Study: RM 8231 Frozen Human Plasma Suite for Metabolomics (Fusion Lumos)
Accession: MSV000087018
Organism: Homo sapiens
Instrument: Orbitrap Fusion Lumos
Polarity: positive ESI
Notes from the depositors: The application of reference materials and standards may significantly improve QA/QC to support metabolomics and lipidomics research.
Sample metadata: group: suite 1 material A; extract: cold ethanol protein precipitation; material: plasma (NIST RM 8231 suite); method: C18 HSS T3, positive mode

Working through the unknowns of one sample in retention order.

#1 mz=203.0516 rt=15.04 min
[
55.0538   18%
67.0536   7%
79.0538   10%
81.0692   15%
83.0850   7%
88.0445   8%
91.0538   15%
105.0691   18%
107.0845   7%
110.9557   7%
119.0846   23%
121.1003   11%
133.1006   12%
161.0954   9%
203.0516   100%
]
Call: Ion formula probably C12H11OS+.

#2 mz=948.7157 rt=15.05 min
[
57.0694   29% <C4H9+>
69.0694   5% <C5H9+>
71.0849   25% <C5H11+>
73.0641   12% <C4H9O+>
83.0847   5% <C6H11+>
85.1005   16% <C6H13+>
87.0433   15% <C4H7O2+>
89.0589   100% <C4H9O2+>
97.1005   6% <C7H13+>
111.1159   4% <C8H15+>
117.0900   9% <C6H13O2+>
131.0696   5% <C6H11O3+>
133.0850   47% <C6H13O3+>
177.1112   13% <C8H17O4+>
]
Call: Ion C48H102NO16+, likely [M+NH4]+ of C48H98O16; structure open.
Structure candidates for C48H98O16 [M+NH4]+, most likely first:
CCCCCCCCCCCCCCCCCCOCCOCCOCCOCCOCCOCCOCCOCCOCCOCCOCCOCCOCCOCCOCCO 48%
other 52%

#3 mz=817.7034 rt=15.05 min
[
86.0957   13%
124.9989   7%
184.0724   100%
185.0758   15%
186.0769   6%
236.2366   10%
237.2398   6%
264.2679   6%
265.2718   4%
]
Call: A weak lead: SM 42:1;O2, C47H95N2O6P, [M+H]+. What was isolated is the M+2 isotope of that ion.

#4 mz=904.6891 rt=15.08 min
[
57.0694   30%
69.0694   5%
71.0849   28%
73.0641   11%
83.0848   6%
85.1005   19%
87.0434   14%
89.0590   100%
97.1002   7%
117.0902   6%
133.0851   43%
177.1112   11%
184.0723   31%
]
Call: Small ions: 133.0851 C6H13O3+, 117.0902 C6H13O2+, 97.1002 C7H13+, 89.0590 C4H9O2+, 87.0434 C4H7O2+, 85.1005 C6H13+, 83.0848 C6H11+, 73.0641 C4H9O+, 71.0849 C5H11+, 69.0694 C5H9+, 57.0694 C4H9+. Often a marker: 133.0851 (polyethylene glycol unit), 89.0590 (polyethylene glycol unit); isomers are possible.

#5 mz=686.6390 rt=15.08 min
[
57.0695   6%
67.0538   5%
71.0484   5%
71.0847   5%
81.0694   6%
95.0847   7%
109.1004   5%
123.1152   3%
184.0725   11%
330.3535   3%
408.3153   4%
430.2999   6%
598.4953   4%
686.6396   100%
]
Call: Small ions: 109.1004 C8H13+, 95.0847 C7H11+, 81.0694 C6H9+, 71.0847 C5H11+, 71.0484 C4H7O+, 67.0538 C5H7+, 57.0695 C4H9+.

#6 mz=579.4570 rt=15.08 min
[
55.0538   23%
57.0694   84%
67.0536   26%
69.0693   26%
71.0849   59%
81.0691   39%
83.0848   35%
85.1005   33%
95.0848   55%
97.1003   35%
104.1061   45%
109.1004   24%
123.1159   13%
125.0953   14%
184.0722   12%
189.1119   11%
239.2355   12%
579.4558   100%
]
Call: Small ions: 125.0953 C8H13O+, 123.1159 C9H15+, 109.1004 C8H13+, 104.1061 C5H14NO+, 97.1003 C7H13+, 95.0848 C7H11+, 85.1005 C6H13+, 83.0848 C6H11+, 81.0691 C6H9+, 71.0849 C5H11+, 69.0693 C5H9+, 67.0536 C5H7+, 57.0694 C4H9+, 55.0538 C4H7+. Often a marker: 104.1061 (choline); isomers are possible.

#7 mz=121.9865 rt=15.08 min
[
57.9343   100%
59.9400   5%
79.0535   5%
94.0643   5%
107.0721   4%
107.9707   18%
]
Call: No confident match or formula.

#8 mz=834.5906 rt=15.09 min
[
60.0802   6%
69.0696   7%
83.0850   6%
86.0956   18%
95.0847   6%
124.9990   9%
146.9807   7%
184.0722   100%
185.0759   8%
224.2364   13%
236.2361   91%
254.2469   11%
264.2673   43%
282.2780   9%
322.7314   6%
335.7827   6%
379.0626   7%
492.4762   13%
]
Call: Small ions: 95.0847 C7H11+, 86.0956 C5H12N+, 83.0850 C6H11+, 69.0696 C5H9+, 60.0802 C3H10N+.
